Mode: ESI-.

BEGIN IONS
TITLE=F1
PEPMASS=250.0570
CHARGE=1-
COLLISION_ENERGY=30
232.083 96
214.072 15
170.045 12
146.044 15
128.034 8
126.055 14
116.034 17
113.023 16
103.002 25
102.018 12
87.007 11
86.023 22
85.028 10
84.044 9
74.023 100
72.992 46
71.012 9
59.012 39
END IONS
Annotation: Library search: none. No formula scored well. Fragments with one fitting formula: 116.034 C4H6NO3-, 113.023 C5H5O3-, 103.002 C3H3O4-, 102.018 C3H4NO3-, 87.007 C3H3O3-, 86.023 C3H4NO2-, 74.023 C2H4NO2-, 72.992 C2HO3-, 71.012 C3H3O2-, 59.012 C2H3O2-. tR 1.4 min.

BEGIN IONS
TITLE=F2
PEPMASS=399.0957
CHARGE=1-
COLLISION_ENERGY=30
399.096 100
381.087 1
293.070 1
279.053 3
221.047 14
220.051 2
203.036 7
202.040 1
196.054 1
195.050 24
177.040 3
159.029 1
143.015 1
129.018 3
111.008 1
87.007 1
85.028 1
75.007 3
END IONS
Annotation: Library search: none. Formula candidates: C15H19N4O7S- (score 0.37, explains 100%). Fragments with one fitting formula: 75.007 C2H3O3-. tR 1.4 min.

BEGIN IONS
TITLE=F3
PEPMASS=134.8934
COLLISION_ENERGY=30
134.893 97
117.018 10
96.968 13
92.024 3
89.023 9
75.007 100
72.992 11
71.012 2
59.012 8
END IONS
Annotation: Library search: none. No formula scored well. The spectrum may be mixed. tR 1.4 min.

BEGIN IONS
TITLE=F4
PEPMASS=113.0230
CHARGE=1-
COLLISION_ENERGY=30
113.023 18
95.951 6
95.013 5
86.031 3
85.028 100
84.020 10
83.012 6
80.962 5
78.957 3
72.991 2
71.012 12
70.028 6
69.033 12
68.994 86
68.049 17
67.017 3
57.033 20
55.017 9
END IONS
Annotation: Likely formula C5H6O3 ([M-H]-, ion C5H5O3-). tR 1.4 min.
Chance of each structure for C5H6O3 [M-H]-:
- CC1=C(O)C(=O)CO1: 0.39
- 2-methyloxolane-3,4-dione, CC1OCC(=O)C1=O: 0.06
- 3-hydroxy-2H-pyran-5-one, O=C1C=C(O)COC1: 0.04
- none of these: 0.51
Peak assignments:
- 55.017 C3H3O- (loss of C2H2O2)
- 57.033 C3H5O- (loss of C2O2)
- 69.033 C4H5O- (loss of CO2)
- 71.012 C3H3O2- (loss of C2H2O)
- 83.012 C4H3O2- (loss of CH2O)
- 85.028 C4H5O2- (loss of CO)
- 95.013 C5H3O2- (loss of H2O)
- 113.023 precursor

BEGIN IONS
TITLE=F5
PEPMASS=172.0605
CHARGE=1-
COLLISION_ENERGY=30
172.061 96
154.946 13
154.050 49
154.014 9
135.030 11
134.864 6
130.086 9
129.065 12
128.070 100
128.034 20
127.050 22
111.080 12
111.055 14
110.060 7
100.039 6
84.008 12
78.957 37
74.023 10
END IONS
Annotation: Likely formula C7H11NO4 ([M-H]-, ion C7H10NO4-). Class: Carboxylic acids and derivatives. tR 1.4 min.
Chance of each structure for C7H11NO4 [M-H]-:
- 6-aminohept-2-enedioic acid, NC(CCC=CC(=O)O)C(=O)O: 0.06
- 2-aminohept-3-enedioic acid, NC(C=CCCC(=O)O)C(=O)O: 0.06
- none of these: 0.88
Peak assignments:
- 74.023 C2H4NO2- (loss of C5H6O2)
- 84.008 C3H2NO2- (loss of C4H8O2)
- 100.039 C4H6NO2- (loss of C3H4O2)
- 110.060 C6H8NO- (loss of CH2O3)
- 128.034 C5H6NO3- (loss of C2H4O)
- 128.070 C6H10NO2- (loss of CO2)
- 154.050 C7H8NO3- (loss of H2O)
- 172.061 precursor

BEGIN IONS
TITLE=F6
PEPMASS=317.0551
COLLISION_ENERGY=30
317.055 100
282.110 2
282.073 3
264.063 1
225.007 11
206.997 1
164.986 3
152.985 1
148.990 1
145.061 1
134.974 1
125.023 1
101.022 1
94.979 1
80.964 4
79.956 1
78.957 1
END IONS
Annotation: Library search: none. Formula candidates: C10H13N4O6S- (score 0.79, explains 77%). If right, neutral C10H14N4O6S, [M-H]-. Under C10H13N4O6S-: fragments: 225.007 C7H5N4O3S-, 148.990 C4H5O4S-, 145.061 C5H9N2O3-, 134.974 C3H3O4S-, 125.023 C6H5O3-, 101.022 C4H5O3-, 94.979 CH3O3S-, 80.964 HO3S-. tR 1.4 min.

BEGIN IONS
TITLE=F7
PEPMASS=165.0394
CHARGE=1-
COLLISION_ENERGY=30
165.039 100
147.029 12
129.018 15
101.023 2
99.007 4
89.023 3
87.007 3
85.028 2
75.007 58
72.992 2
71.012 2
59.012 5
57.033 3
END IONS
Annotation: [M-H]- of C5H10O6, probably Xylonic acid, O=C(O)C(O)C(O)C(O)CO. Class: Organooxygen compounds. tR 1.4 min.
Chance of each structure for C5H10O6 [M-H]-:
- Xylonic acid, O=C(O)C(O)C(O)C(O)CO: 0.78
- none of these: 0.22
Peak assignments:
- 57.033 C3H5O-
- 59.012 C2H3O2- acetate or sugar cross-ring ion
- 75.007 C2H3O3- (loss of C3H6O3)
- 85.028 C4H5O2- (loss of CH4O4)
- 87.007 C3H3O3- (loss of C2H6O3)
- 89.023 C3H5O3- (loss of C2H4O3)
- 99.007 C4H3O3- (loss of CH6O3)
- 129.018 C5H5O4- (loss of 2 H2O)
- 147.029 C5H7O5- (loss of H2O)
- 165.039 precursor

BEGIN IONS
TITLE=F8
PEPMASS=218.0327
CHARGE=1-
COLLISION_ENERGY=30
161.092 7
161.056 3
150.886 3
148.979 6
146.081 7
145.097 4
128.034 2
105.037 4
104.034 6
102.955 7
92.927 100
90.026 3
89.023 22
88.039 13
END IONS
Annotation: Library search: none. No formula scored well. Fragments with one fitting formula: 104.034 C3H6NO3-, 89.023 C3H5O3-, 88.039 C3H6NO2-. tR 1.4 min.

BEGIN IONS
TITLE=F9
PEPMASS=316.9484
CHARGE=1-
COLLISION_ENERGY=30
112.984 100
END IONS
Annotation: Likely salt cluster ion: C5H5O10Na4-. tR 1.4 min.

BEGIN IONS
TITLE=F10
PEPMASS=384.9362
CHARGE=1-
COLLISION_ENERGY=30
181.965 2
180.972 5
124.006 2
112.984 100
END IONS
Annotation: Likely salt cluster ion: C6O6F9Na2-. tR 1.4 min.

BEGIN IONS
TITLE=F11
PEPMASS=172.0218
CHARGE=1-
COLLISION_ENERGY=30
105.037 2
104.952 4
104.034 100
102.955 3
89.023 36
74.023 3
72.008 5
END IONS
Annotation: Likely formula C3H7NO3 ([M-H+HCOONa]-, ion C4H7NNaO5-). This ion alone may not settle the call. tR 1.5 min.
Peak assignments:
- 72.008 C2H2NO2-
- 89.023 C3H5O3- (loss of CH2NNaO2)
- 104.034 C3H6NO3- (loss of CHNaO2)

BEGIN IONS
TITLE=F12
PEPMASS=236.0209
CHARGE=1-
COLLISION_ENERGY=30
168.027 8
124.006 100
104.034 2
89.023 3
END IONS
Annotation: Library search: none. Formula candidates: C7H10NO6S- (score 0.42, explains 80%). tR 1.5 min.

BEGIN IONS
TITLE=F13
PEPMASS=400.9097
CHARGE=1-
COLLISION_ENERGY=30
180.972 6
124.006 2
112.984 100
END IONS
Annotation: Likely salt cluster ion: C6H6O12Na4K-. tR 1.5 min.

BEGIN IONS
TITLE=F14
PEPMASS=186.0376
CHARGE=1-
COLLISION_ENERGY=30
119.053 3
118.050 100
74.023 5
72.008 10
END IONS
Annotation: [M-H+HCOONa]- of C4H9NO3; best candidate, uncertain: threonine, CC(O)C(N)C(=O)O. This ion alone may not settle the call. tR 1.5 min.
Peak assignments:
- 72.008 C2H2NO2-
- 74.023 C2H4NO2-
- 118.050 C4H8NO3- (loss of CHNaO2)

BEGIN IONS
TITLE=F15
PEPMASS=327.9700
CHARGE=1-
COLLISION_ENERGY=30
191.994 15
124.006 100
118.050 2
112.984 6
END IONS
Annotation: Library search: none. Formula candidates: C10H6N3O6S2- (score 0.26, explains 93%). tR 1.5 min.

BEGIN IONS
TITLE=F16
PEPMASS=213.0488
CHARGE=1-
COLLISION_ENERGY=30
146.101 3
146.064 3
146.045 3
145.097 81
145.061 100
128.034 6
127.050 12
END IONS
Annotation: Likely formula C5H10N2O3 ([M-H+HCOONa]-, ion C6H10N2NaO5-). This ion alone may not settle the call. tR 1.5 min.
Peak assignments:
- 127.050 C5H7N2O2- (loss of CH3NaO3)
- 128.034 C5H6NO3- (loss of CH4NNaO2)
- 145.061 C5H9N2O3- (loss of CHNaO2)

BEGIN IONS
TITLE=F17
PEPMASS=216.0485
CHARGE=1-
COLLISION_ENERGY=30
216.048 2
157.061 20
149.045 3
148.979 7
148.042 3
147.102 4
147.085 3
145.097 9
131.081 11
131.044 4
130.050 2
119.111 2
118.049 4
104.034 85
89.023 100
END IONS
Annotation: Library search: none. No formula scored well. Fragments with one fitting formula: 104.034 C3H6NO3-, 89.023 C3H5O3-. tR 1.5 min.

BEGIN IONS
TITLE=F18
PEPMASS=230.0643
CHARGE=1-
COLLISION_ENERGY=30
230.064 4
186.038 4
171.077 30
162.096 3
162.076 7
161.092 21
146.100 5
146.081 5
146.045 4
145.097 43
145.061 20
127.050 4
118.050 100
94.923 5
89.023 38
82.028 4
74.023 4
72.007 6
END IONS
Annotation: Likely formula C6H13NO4 ([M-H+HCOONa]-, ion C7H13NNaO6-). This ion alone may not settle the call. tR 1.5 min.
Peak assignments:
- 74.023 C2H4NO2-
- 89.023 C3H5O3-
- 118.050 C4H8NO3-
- 146.081 C6H12NO3- (loss of CHNaO3)
- 162.076 C6H12NO4- (loss of CHNaO2)
- 230.064 precursor

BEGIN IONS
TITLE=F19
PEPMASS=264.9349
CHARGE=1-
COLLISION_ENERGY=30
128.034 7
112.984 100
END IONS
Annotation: Likely inorganic or metal-containing ion. A better scan would help confirm this. tR 1.5 min.

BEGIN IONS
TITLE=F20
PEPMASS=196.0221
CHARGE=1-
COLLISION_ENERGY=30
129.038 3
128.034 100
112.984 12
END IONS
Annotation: Tentative composition C8H6NO5-. tR 1.5 min.
Chance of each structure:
- (2-nitrophenoxy)acetic acid, O=C(O)COc1ccccc1[N+](=O)[O-] as [M-H]-: 0.13
- 2-Nitrobenzaldehyde, O=Cc1ccccc1[N+](=O)[O-] as [M+HCOO]-: 0.04
- none of these: 0.83

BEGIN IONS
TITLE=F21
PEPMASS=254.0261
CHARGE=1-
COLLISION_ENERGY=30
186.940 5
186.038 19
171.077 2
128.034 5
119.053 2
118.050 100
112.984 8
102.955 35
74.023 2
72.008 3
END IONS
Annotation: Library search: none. Formula candidates: C6H12N3O4S2- (score 0.30, explains 73%). Fragments with one fitting formula: 128.034 C5H6NO3-, 118.050 C4H8NO3-. tR 1.5 min.

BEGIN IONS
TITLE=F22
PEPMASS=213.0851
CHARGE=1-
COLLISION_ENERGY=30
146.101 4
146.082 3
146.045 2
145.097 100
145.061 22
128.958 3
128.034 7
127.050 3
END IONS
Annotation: Likely formula C6H14N2O2 ([M-H+HCOONa]-, ion C7H14N2NaO4-). Class: Carboxylic acids and derivatives. This ion alone may not settle the call. tR 1.5 min.
Peak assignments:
- 128.034 C5H6NO3- (loss of C2H8NNaO)
- 145.061 C5H9N2O3- (loss of C2H5NaO)
- 145.097 C6H13N2O2- (loss of CHNaO2)

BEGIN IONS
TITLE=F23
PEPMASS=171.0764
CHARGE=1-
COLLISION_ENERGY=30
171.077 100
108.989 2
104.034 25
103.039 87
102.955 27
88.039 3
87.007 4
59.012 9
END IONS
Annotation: Tentatively Glycyl-L-proline, NCC(=O)N1CCCC1C(=O)O or a related isomer (C7H12N2O3, [M-H]-). Class: Carboxylic acids and derivatives. A better scan would help confirm this. tR 1.5 min.
Chance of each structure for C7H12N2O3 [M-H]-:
- Glycyl-L-proline, NCC(=O)N1CCCC1C(=O)O: 0.46
- none of these: 0.54
Peak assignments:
- 59.012 C2H3O2-
- 87.007 C3H3O3- (loss of C4H8N2)
- 103.039 C4H7O3- (loss of C3H4N2)
- 104.034 C3H6NO3- (loss of C4H5N)
- 171.077 precursor

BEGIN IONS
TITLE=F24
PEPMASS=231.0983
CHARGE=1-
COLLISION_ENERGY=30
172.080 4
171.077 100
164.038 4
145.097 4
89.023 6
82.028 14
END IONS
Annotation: Tentative composition C9H15N2O5-. This ion alone may not settle the call. tR 1.5 min.
Peak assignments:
- 82.028 C4H4NO-
- 89.023 C3H5O3-
- 145.097 C6H13N2O2- (loss of C3H2O3)
- 171.077 C7H11N2O3- (loss of C2H4O2)

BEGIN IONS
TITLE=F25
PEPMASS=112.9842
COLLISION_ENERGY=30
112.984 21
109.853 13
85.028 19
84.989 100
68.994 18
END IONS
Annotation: [M-H]- of C2HF3O2; best candidate, uncertain: Trifluoroacetic acid, O=C(O)C(F)(F)F. A better scan would help confirm this. tR 1.5 min.
Chance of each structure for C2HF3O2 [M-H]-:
- Trifluoroacetic acid, O=C(O)C(F)(F)F: 0.70
- none of these: 0.30
Peak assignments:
- 68.994 CF3- (loss of CO2)
- 84.989 CF3O- (loss of CO)
- 112.984 precursor

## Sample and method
Source: Mus musculus
Instrument: Thermo Q Exactive Orbitrap
Preparation in this study: 20 mg kidney homogenized in cold methanol with 2-chlorophenylalanine, filtered; HSS T3 reversed-phase UPLC, Q Exactive Orbitrap, positive and negative modes.
Run details: treatment: sham surgery; time: day 21 after surgery; method: negative mode; material: kidney; strain: C57BL/6
Data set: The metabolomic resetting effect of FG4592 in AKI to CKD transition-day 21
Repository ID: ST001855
